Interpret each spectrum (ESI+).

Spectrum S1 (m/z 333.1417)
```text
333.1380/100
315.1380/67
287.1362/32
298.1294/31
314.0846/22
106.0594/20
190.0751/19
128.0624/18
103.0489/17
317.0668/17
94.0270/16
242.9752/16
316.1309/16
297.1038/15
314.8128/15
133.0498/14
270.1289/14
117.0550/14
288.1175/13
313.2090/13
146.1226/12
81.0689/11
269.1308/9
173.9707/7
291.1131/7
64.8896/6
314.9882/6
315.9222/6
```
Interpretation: Mass differences fit CH2O2 to 287.1362. Small ions: 103.0489 C3H7N2O2+. Formula: undetermined. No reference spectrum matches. RT = 6.9 min

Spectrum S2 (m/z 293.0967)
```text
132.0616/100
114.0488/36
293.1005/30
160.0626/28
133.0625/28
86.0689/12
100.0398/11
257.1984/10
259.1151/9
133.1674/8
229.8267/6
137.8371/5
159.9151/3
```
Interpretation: Best ion formula, uncertain: C10H17N2O8+. This scan alone may not settle the call. RT = 6.9 min

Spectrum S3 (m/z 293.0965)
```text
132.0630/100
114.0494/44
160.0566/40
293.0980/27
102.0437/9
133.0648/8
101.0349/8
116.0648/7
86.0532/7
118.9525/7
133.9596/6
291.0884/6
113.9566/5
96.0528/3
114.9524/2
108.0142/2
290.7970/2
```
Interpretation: Composition C10H17N2O8+; not identified further. This scan alone may not settle the call. RT = 6.7 min

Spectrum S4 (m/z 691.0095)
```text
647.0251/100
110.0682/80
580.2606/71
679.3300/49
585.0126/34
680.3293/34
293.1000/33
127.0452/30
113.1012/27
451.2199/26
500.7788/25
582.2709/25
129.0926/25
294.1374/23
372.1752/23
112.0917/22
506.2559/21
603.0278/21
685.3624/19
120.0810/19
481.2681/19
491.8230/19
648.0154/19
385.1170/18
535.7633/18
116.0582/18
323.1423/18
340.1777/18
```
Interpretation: Mass differences fit CO2 to 647.0251. Small ions: 120.0810 C8H10N+. Commonly read as 120.0810 (phenylalanine immonium), though other structures fit. Formula: undetermined. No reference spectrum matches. RT = 6.5 min

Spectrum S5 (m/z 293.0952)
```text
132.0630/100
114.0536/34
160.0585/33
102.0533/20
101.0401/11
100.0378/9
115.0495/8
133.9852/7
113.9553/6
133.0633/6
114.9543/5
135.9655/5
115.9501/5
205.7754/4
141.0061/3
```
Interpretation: Best structure, with high confidence: EDTA, O=C(O)CN(CCN(CC(=O)O)CC(=O)O)CC(=O)O (C10H16N2O8, [M+H]+). RT = 6.5 min

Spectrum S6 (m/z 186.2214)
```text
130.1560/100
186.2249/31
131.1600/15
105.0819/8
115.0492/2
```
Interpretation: Best ion formula, uncertain: C12H28N+. Much of the strong signal is not assigned to this ion. RT = 7.4 min

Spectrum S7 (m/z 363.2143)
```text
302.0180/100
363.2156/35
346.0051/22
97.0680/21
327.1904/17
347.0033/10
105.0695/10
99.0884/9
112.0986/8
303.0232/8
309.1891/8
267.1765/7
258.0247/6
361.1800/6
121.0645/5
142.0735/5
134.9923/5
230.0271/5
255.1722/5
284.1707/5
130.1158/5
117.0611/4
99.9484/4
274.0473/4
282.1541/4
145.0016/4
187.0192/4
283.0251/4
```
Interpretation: Best ion formula, uncertain: C21H31O5+. Much of the strong signal is not assigned to this ion. RT = 7.4 min

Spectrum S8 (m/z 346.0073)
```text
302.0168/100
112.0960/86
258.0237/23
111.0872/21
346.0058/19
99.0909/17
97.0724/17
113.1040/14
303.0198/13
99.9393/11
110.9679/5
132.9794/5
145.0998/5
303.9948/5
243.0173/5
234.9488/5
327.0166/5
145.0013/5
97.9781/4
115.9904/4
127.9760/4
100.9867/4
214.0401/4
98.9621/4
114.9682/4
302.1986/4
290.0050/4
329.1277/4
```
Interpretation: Mass differences fit CO2 to 302.0168. Small ions: 99.0909 C5H11N2+. Formula: undetermined. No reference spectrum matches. RT = 7.3 min

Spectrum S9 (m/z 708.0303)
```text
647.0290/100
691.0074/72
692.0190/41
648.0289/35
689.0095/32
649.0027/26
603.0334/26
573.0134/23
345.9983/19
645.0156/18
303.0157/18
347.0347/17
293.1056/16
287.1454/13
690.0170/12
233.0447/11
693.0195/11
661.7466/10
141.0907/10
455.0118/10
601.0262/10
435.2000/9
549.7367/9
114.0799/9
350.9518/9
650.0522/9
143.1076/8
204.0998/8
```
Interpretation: Mass differences fit NH3 to 691.0074. Ranked ion formulas (unconfirmed): C29H20NNaO17P+ (93% of fragment height). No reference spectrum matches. RT = 6.9 min

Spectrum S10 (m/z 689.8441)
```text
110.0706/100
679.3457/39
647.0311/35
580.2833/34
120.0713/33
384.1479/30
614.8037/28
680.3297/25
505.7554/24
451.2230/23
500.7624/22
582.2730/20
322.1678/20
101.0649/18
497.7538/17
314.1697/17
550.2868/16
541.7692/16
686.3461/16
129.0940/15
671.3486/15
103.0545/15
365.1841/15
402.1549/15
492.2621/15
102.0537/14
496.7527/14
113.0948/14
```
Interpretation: Small ions: 103.0545 C8H7+, 102.0537 C4H8NO2+. Formula: undetermined. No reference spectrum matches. RT = 6.5 min

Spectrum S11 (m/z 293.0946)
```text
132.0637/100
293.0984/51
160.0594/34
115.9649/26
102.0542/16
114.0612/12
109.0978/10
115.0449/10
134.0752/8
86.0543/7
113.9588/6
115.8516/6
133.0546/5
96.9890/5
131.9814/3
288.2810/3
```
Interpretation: [M+H]+ of C10H16N2O8, probably EDTA, O=C(O)CN(CCN(CC(=O)O)CC(=O)O)CC(=O)O. Class: Carboxylic acids and derivatives. (p = 0.84). RT = 6.9 min.
Ranked candidates for C10H16N2O8 [M+H]+: EDTA, O=C(O)CN(CCN(CC(=O)O)CC(=O)O)CC(=O)O, p=0.84; something else, p=0.16
Annotated peaks: m/z 293.0984 C10H17N2O8+ (precursor); m/z 160.0594 C6H10NO4+ from *CCN(CC(=O)O)CC(=O)O; m/z 132.0637 C5H10NO3+; m/z 102.0542 C4H8NO2+

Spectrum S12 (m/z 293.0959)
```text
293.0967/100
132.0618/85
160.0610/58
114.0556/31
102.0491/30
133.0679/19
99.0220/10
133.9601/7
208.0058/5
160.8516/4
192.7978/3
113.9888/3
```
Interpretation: Composition C10H17N2O8+; not identified further. This scan alone may not settle the call. RT = 6.8 min

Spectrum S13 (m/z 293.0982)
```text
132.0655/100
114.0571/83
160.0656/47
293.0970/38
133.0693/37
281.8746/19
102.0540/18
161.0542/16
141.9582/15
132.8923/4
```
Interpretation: Composition C10H17N2O8+; not identified further. This scan alone may not settle the call. RT = 7.4 min

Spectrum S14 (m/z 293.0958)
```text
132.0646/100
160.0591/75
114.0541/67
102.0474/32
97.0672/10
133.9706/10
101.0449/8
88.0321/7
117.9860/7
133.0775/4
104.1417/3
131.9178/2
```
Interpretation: Small ions: 132.0646 C5H10NO3+, 114.0541 C5H8NO2+. Formula: undetermined. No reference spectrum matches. RT = 6.6 min

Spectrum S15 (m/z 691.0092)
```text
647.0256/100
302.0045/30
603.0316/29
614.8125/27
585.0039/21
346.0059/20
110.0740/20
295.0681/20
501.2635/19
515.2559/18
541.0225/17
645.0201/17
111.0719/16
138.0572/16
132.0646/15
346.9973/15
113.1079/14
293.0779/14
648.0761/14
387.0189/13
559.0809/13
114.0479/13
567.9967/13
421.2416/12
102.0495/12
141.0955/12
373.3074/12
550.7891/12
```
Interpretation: Small ions: 132.0646 C5H10NO3+, 113.1079 C6H13N2+. Formula: undetermined. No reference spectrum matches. RT = 6.8 min

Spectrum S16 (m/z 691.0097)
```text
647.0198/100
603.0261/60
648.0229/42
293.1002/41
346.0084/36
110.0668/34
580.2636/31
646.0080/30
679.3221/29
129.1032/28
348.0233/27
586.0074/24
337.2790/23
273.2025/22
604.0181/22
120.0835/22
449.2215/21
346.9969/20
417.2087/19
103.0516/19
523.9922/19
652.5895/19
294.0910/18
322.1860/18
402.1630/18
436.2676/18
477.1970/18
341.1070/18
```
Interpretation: Mass differences fit CO2 to 647.0198. Formula: undetermined. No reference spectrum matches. RT = 6.8 min

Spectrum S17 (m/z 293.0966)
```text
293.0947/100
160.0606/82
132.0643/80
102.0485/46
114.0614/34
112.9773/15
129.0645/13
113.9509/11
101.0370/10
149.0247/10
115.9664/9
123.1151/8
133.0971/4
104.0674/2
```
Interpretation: [M+H]+ of C10H16N2O8, probably EDTA, O=C(O)CN(CCN(CC(=O)O)CC(=O)O)CC(=O)O. Class: Carboxylic acids and derivatives. (p = 0.84). RT = 6.7 min.
Ranked candidates for C10H16N2O8 [M+H]+: EDTA, O=C(O)CN(CCN(CC(=O)O)CC(=O)O)CC(=O)O, p=0.84; O=COCN(CCN(CC(=O)O)CC(=O)O)COC=O, p=0.03; something else, p=0.13
Annotated peaks: m/z 293.0947 C10H17N2O8+ (precursor); m/z 160.0606 C6H10NO4+ from *CCN(CC(=O)O)CC(=O)O; m/z 133.0971 C5H13N2O2+; m/z 132.0643 C5H10NO3+; m/z 129.0645 C5H9N2O2+; m/z 123.1151 C9H15+; m/z 101.0370 C8H5+

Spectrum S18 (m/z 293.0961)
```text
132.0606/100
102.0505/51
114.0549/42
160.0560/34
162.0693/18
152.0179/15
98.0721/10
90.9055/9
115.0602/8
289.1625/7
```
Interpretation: Best ion formula, uncertain: C10H17N2O8+. This scan alone may not settle the call. Much of the strong signal is not assigned to this ion. RT = 6.9 min

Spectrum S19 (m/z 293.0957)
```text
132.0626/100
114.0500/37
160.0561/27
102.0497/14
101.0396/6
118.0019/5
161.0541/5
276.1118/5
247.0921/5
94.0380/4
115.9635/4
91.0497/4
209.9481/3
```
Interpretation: Best ion formula, uncertain: C10H17N2O8+. This scan alone may not settle the call. RT = 6.8 min

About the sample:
Organism or sample type: Homo sapiens
Mass spectrometer: micrOTOF-Q II
Study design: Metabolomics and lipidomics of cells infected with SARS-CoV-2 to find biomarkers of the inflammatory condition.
Sample metadata: method: HPLC-MS, micrOTOF-Q II
Dataset: Study on the metabolomics and lipidomics approach of cells infected by SARS-CoV-2 virus (Brazil)
Tags: mass spectrometry, metabolomics, lipidomics, SARS-CoV-2
